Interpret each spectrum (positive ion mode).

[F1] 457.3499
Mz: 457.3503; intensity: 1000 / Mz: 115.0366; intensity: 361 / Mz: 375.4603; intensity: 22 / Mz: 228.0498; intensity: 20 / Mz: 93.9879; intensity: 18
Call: Ion C24H50NaO6+, likely [M+Na]+ of C24H50O6; structure open. Another ion of the same compound would help confirm this. Observed at 455 s.
Peak assignments: 115.0366 = C3H8NaO3+; 457.3503 = precursor

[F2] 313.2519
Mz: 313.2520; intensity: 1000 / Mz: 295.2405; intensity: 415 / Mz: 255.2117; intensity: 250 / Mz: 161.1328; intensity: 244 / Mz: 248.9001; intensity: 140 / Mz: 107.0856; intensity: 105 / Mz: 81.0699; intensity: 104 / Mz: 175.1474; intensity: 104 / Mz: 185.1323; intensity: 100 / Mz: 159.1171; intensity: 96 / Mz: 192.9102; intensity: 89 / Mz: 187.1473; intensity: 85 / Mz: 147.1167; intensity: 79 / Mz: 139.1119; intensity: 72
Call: The ion is C22H33O+. Class: Steroids and steroid derivatives. Observed at 438 s.
Peak assignments: 81.0699 = C6H9+; 107.0856 = C8H11+; 139.1119 = C9H15O+; 147.1167 = C11H15+; 159.1171 = C12H15+; 161.1328 = C12H17+; 175.1474 = C13H19+; 185.1323 = C14H17+; 187.1473 = C14H19+; 255.2117 = C19H27+ (C3H6O lost); 313.2520 = precursor
Possible structures (probability): CC(C=O)C1CCC2C3CC=C4CC(O)CCC4(C)C3CCC12C as [M+H-H2O]+: 0.22; CC(C=O)C1CCC2C3=CC=C4CCCCC4(C)C3CCC21C as [M+H]+: 0.11; CCC(=O)C1CCC2C3CC=C4CC(O)CCC4(C)C3CCC12C as [M+H-H2O]+: 0.06; CC#CC1(O)CCC2C3CCC4CC(O)CCC4(C)C3CCC21C as [M+H-H2O]+: 0.06; not listed: 0.55

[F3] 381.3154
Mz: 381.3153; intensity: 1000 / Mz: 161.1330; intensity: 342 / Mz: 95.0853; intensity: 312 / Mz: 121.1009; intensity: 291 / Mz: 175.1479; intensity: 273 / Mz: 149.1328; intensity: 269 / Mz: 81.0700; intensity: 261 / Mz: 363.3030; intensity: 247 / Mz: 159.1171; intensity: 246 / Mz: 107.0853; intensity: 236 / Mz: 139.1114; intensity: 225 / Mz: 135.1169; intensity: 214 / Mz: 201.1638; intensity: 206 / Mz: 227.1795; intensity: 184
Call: Fragments with one fitting formula: 161.1330 C12H17+, 159.1171 C12H15+, 149.1328 C11H17+, 135.1169 C10H15+, 121.1009 C9H13+, 107.0853 C8H11+, 95.0853 C7H11+, 81.0700 C6H9+. Observed at 436 s.

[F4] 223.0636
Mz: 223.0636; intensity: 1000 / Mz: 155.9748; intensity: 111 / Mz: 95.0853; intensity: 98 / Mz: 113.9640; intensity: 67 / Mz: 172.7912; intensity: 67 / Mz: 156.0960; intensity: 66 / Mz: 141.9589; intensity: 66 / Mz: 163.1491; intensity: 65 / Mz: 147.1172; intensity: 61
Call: Likely inorganic or metal-containing ion. A better scan would help confirm this. Observed at 454 s.

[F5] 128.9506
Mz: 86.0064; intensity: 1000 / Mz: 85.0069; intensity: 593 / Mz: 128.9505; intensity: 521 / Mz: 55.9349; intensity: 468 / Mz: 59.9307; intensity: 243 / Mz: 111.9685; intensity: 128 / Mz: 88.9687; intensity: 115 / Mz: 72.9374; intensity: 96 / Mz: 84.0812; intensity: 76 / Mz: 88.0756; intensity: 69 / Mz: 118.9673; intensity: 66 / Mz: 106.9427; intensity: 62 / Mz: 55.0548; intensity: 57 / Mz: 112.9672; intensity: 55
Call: Likely inorganic or metal-containing ion. Observed at 444 s.

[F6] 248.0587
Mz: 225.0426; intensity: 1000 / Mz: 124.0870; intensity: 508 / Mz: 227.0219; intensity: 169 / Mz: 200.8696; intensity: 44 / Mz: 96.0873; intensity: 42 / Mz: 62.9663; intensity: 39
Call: Likely siloxane background ion. Observed at 455 s.

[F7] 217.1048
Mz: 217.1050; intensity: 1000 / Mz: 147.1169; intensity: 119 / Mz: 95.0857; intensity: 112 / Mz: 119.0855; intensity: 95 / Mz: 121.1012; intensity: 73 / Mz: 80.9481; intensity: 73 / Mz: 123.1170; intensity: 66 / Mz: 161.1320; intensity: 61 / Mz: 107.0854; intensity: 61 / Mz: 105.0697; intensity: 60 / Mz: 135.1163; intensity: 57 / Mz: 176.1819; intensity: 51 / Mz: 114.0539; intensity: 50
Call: Likely inorganic or metal-containing ion. A better scan would help confirm this. Observed at 446 s.

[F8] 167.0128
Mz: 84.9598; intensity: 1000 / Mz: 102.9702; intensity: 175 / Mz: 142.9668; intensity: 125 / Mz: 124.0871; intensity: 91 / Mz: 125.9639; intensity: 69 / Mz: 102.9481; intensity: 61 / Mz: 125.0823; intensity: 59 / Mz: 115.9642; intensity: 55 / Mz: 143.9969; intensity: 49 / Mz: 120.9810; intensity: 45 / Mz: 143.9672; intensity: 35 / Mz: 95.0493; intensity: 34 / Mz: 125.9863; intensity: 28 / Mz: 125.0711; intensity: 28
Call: Likely inorganic or metal-containing ion. Observed at 439 s.

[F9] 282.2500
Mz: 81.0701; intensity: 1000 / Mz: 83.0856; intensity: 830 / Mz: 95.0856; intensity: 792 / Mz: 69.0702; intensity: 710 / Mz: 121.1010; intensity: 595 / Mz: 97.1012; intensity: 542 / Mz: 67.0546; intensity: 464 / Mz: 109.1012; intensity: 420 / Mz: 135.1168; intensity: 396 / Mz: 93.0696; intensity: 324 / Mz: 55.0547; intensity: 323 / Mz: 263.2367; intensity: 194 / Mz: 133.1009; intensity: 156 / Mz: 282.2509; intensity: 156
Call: Fragments with one fitting formula: 81.0701 C6H9+, 69.0702 C5H9+, 67.0546 C5H7+, 55.0547 C4H7+. Observed at 449 s.

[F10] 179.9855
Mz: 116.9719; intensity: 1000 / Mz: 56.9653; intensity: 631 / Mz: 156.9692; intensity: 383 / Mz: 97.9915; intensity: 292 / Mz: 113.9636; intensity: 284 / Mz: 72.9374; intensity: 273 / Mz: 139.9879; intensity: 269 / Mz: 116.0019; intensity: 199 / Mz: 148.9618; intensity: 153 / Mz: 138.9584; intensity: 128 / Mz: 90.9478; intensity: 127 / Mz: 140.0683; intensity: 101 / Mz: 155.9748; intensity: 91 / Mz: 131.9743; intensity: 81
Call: Likely inorganic or metal-containing ion. Observed at 444 s.

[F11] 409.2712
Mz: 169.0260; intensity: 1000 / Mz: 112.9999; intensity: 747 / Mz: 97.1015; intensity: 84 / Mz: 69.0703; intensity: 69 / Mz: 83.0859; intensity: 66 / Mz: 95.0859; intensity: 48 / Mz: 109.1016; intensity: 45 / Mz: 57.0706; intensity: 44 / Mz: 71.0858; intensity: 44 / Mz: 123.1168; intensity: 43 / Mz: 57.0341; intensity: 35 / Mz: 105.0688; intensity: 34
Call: Ion C20H42O6P+, likely [M+H]+ of C20H41O6P; structure open. Observed at 448 s.
Peak assignments: 57.0706 = C4H9+; 69.0703 = C5H9+; 71.0858 = C5H11+; 83.0859 = C6H11+; 95.0859 = C7H11+; 97.1015 = C7H13+; 109.1016 = C8H13+; 112.9999 = CH6O4P+; 123.1168 = C9H15+; 169.0260 = C4H10O5P+
Possible structures for C20H41O6P [M+H]+ (probability): CCCCCCCCCCCCCCCC1OCC(COP(=O)(O)OC)O1 (in silico): 0.19; not listed: 0.81

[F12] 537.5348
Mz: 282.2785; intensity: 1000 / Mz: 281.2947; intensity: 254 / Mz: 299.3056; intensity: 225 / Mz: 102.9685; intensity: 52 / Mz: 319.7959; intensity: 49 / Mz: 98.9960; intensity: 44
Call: [M+H]+ of C34H68N2O2; probably N-[2-(hexadecanoylamino)ethyl]hexadecanamide, CCCCCCCCCCCCCCCC(=O)NCCNC(=O)CCCCCCCCCCCCCCC or a near isomer. Observed at 447 s.
Peak assignments: 281.2947 = C18H37N2+; 282.2785 = C18H36NO+; 299.3056 = C18H39N2O+
Possible structures for C34H68N2O2 [M+H]+ (probability): N-[2-(hexadecanoylamino)ethyl]hexadecanamide, CCCCCCCCCCCCCCCC(=O)NCCNC(=O)CCCCCCCCCCCCCCC: 0.72; 2-hexyl-N-[2-(2-hexyldecanoylamino)ethyl]decanamide, CCCCCCCCC(CCCCCC)C(=O)NCCNC(=O)C(CCCCCC)CCCCCCCC: 0.04; not listed: 0.24

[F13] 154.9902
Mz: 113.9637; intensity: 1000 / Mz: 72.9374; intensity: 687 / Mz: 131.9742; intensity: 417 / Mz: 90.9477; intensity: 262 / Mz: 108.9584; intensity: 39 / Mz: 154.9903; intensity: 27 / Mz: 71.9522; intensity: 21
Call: Likely inorganic or metal-containing ion. Observed at 452 s.

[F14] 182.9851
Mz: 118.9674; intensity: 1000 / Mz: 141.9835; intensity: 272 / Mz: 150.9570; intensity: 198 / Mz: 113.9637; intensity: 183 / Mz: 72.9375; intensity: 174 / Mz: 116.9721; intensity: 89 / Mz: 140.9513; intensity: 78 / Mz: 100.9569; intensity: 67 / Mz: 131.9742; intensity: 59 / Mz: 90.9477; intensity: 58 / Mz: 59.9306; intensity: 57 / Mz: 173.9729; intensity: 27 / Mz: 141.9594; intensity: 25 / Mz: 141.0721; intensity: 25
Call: Likely inorganic or metal-containing ion. Observed at 437 s.

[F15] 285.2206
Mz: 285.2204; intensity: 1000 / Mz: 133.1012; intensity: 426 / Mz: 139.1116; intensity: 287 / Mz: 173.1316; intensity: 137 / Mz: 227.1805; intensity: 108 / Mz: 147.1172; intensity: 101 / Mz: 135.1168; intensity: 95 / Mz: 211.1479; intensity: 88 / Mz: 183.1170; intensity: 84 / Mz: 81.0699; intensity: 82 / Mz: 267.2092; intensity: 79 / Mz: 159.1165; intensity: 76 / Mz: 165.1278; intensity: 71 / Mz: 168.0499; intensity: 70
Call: Ion C20H29O+, likely [M+H]+ of C20H28O; structure open. Observed at 438 s.
Peak assignments: 81.0699 = C6H9+; 133.1012 = C10H13+; 135.1168 = C10H15+; 139.1116 = C9H15O+; 147.1172 = C11H15+; 159.1165 = C12H15+; 165.1278 = C11H17O+; 173.1316 = C13H17+; 183.1170 = C14H15+; 211.1479 = C16H19+ (C4H10O lost); 285.2204 = precursor

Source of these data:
Sample origin: Mus musculus
Acquired on: Q Exactive
Run details: treatment: MV; time: surgery; extract: methanol-water (1:1); strain: C57BL/6N; latitude and longitude as deposited: 42.06 N, 87.67 W; sleep: sleep deprivation; material: stool; method: C18 reverse phase, positive mode, Q Exactive
Dataset: ONR Primary - Stool
MassIVE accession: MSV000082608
